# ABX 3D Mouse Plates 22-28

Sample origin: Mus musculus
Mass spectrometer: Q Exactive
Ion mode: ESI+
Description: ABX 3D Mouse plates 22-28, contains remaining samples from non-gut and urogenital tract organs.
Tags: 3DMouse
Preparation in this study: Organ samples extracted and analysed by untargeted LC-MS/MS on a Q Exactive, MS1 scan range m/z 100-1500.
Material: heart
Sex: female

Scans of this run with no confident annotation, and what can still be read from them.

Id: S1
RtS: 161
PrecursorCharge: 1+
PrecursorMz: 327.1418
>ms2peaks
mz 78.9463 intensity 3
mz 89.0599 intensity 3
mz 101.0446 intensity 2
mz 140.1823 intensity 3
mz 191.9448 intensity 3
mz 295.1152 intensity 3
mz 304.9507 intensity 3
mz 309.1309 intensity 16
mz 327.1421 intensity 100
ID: Neutral losses: H2O to 309.1309, CH4O to 295.1152. Fragment formulas: 309.1309 C14H22NaO6+, 295.1152 C13H20NaO6+, 89.0599 C4H9O2+. Tentative composition C14H24NaO7+.

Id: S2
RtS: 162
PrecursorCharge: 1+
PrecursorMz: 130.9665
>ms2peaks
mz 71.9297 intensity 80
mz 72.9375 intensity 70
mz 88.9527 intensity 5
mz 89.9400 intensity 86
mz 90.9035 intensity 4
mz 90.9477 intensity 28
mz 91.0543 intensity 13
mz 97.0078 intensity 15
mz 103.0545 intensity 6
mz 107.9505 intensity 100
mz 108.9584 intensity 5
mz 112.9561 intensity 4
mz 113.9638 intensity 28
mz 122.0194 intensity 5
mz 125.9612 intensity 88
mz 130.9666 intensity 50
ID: Reads as inorganic or metal-containing ion.

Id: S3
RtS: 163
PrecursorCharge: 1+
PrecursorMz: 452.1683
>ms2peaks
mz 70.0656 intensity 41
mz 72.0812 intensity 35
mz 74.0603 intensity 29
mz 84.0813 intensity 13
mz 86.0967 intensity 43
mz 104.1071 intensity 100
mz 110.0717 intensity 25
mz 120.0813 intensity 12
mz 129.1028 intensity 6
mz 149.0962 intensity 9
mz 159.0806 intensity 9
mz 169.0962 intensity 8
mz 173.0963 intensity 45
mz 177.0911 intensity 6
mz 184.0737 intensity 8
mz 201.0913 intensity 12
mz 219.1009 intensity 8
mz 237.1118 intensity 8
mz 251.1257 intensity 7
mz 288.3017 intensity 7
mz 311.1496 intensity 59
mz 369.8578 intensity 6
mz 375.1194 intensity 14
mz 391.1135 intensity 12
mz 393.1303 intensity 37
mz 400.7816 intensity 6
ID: Neutral losses: C2H8NO4P to 311.1496. Small ions: 104.1071 C5H14NO+, 86.0967 C5H12N+, 70.0656 C4H8N+. Often a marker: 104.1071 (choline), 70.0656 (proline immonium); isomers are possible. No formula scored well. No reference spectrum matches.

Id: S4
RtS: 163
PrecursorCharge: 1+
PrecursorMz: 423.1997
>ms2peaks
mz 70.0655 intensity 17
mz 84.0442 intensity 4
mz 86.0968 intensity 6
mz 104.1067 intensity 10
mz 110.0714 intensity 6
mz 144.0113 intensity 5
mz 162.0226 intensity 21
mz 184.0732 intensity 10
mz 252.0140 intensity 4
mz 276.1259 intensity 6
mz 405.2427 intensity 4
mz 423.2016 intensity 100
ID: Small ions: 104.1067 C5H14NO+, 86.0968 C5H12N+, 70.0655 C4H8N+. Often a marker: 104.1067 (choline), 70.0655 (proline immonium); isomers are possible. No formula scored well. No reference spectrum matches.

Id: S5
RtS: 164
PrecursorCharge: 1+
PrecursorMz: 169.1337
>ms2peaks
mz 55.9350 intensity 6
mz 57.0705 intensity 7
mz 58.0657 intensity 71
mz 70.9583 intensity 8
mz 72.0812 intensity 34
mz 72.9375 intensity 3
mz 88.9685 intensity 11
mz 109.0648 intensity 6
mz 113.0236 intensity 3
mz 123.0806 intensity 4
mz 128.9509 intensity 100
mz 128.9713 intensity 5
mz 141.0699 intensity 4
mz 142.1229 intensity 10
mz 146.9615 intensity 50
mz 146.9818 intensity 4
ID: Tentative composition C9H17N2O+. Another ion of the same compound would help confirm this. Much of the strong signal is not assigned to this ion.

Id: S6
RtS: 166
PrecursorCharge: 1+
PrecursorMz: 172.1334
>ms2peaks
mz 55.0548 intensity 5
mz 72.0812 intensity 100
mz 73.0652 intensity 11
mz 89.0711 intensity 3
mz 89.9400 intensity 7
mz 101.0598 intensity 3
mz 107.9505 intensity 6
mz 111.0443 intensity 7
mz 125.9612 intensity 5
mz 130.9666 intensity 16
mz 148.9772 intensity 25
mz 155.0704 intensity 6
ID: Main product ions: 73.0652 C4H9O+, 72.0812 C4H10N+. Tentative composition C9H18NO2+.

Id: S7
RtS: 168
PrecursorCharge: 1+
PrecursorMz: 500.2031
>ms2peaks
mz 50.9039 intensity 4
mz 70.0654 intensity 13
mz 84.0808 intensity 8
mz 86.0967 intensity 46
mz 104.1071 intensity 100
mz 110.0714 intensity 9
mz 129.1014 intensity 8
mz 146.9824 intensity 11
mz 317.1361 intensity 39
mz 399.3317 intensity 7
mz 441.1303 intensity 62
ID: Neutral losses: C3H9N to 441.1303. Small ions: 104.1071 C5H14NO+, 86.0967 C5H12N+, 70.0654 C4H8N+. Often a marker: 104.1071 (choline), 86.0967 (leucine or isoleucine immonium); isomers are possible. No formula scored well. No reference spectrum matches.

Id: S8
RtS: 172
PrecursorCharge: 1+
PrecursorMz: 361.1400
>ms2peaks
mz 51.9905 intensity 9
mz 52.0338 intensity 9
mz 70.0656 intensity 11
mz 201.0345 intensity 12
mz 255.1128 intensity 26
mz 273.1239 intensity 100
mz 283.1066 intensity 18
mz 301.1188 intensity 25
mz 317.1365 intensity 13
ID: Neutral losses: C2H4O2 to 301.1188. Ion formula C18H21N2O6+; adduct and structure open. A better scan would help confirm this.

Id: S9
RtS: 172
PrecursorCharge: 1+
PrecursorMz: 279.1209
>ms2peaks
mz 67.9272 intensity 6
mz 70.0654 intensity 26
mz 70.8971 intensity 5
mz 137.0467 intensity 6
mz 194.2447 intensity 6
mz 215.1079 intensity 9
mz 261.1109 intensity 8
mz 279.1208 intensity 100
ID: Neutral losses: H2O to 261.1109. Small ions: 70.0654 C4H8N+. Often a marker: 70.0654 (proline immonium); isomers are possible. No formula scored well. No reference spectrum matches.

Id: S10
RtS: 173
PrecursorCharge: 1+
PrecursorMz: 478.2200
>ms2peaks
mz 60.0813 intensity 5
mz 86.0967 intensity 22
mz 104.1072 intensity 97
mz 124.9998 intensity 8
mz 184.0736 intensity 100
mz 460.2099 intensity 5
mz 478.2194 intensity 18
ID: Formula candidates: C21H37NO9P+ 0.69; C26H33NNaO6+ 0.30. If right, neutral C21H36NO9P, [M+H]+. If C21H37NO9P+: main product ions: 184.0736 C5H15NO4P+, 104.1072 C5H14NO+. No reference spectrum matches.

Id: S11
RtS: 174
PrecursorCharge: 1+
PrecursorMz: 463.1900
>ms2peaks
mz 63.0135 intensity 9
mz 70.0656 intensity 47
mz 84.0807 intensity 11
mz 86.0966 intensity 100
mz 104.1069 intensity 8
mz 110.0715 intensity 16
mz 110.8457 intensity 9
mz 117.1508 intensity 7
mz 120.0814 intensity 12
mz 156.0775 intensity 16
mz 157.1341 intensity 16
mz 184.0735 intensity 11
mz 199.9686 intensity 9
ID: Small ions: 157.1341 C8H17N2O+, 86.0966 C5H12N+, 70.0656 C4H8N+. Often a marker: 70.0656 (proline immonium); isomers are possible. No formula scored well. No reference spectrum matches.

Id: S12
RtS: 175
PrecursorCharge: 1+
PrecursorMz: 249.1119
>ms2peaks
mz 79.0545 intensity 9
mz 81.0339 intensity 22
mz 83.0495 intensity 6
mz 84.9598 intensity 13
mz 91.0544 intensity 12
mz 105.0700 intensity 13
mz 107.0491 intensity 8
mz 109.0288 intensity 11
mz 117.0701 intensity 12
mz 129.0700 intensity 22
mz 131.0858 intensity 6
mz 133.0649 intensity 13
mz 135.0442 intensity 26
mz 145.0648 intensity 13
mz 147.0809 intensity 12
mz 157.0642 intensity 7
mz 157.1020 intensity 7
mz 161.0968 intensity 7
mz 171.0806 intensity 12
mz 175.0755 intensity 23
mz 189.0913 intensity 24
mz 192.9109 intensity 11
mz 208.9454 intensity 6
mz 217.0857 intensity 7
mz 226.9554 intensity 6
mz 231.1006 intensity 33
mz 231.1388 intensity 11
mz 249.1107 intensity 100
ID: Neutral losses: H2O to 231.1006, CH4O to 217.0857, C2H4O2 to 189.0913, C5H8O4 to 117.0701. Small ions: 129.0700 C10H9+, 105.0700 C8H9+, 81.0339 C5H5O+. No formula scored well. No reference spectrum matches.

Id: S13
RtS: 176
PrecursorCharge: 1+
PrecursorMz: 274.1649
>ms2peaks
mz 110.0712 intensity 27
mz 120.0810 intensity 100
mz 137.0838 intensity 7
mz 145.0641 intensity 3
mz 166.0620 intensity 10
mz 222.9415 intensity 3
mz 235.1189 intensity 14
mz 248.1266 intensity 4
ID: Small ions: 110.0712 C5H8N3+. Often a marker: 110.0712 (histidine immonium); isomers are possible. Formula candidates: C13H24NO5+ 0.16. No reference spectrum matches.

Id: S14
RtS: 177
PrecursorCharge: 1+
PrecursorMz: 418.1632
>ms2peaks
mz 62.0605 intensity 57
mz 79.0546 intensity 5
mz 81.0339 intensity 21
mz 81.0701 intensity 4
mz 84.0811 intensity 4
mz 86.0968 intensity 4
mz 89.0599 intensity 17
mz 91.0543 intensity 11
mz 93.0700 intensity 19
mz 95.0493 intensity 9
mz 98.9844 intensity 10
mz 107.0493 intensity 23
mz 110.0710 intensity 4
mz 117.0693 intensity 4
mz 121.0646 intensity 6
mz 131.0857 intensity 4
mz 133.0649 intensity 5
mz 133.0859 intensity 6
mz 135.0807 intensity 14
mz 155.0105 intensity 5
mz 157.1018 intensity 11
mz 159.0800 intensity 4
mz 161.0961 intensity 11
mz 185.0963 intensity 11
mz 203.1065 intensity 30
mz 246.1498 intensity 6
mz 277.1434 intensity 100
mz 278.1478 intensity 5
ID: Neutral losses: C2H8NO4P to 277.1434. Small ions: 107.0493 C7H7O+, 81.0339 C5H5O+, 62.0605 C2H8NO+. Formula candidates: C18H29NO8P+ 0.18; C19H29ClNO7+ 0.12. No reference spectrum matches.

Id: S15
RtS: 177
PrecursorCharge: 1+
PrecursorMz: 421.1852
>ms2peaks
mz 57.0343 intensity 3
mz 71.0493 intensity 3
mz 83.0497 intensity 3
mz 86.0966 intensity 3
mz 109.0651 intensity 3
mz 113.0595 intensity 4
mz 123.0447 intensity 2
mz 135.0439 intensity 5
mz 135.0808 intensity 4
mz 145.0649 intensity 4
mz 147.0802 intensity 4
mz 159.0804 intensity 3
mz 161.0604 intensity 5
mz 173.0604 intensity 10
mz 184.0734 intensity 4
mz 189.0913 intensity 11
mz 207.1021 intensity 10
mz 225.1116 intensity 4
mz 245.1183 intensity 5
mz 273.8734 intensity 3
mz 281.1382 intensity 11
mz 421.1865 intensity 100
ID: Small ions: 135.0808 C9H11O+, 109.0651 C7H9O+, 86.0966 C5H12N+. No formula scored well. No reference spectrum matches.

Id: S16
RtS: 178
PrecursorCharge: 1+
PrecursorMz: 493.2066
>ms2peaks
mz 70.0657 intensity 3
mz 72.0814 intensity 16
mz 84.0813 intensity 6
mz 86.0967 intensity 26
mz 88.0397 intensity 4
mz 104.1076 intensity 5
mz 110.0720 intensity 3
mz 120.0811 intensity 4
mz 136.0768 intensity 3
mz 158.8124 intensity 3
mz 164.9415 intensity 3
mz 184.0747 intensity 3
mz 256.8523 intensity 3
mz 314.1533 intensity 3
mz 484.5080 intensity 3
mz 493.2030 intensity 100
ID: Small ions: 86.0967 C5H12N+, 84.0813 C5H10N+, 72.0814 C4H10N+. Often a marker: 84.0813 (lysine or pipecolate immonium); isomers are possible. No formula scored well. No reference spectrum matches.

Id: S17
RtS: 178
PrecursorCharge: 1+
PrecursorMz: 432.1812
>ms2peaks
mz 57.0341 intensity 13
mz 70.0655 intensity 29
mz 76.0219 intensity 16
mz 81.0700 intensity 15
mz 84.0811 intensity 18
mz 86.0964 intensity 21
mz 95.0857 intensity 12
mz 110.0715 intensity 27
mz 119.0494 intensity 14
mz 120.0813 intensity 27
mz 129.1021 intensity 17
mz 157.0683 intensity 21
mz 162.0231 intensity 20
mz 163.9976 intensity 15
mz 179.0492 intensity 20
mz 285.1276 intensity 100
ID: Likely formula C18H29N3O7S ([M+H]+, ion C18H30N3O7S+). Class: Carboxylic acids and derivatives. A better scan would help confirm this.

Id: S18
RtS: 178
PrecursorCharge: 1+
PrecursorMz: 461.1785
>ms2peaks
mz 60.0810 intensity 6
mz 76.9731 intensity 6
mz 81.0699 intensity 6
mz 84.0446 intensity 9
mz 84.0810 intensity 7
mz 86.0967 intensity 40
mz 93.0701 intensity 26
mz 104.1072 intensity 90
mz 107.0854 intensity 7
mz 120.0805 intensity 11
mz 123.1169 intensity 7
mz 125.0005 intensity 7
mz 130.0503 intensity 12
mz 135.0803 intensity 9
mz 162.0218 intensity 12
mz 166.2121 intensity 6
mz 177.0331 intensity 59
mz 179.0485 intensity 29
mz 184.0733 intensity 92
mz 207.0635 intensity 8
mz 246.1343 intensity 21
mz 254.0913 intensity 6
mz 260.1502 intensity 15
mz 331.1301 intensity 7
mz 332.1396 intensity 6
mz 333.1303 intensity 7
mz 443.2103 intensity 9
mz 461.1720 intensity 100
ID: Small ions: 104.1072 C5H14NO+, 93.0701 C7H9+, 86.0967 C5H12N+. Often a marker: 104.1072 (choline); isomers are possible. No formula scored well. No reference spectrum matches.

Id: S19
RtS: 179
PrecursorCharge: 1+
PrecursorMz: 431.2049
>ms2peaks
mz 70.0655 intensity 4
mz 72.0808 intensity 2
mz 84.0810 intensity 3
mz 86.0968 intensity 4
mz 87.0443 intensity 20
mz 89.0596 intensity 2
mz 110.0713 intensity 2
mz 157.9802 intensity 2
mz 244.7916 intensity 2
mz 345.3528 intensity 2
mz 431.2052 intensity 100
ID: Small ions: 87.0443 C4H7O2+, 86.0968 C5H12N+, 70.0655 C4H8N+. Often a marker: 86.0968 (leucine or isoleucine immonium), 70.0655 (proline immonium); isomers are possible. No formula scored well. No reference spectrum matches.
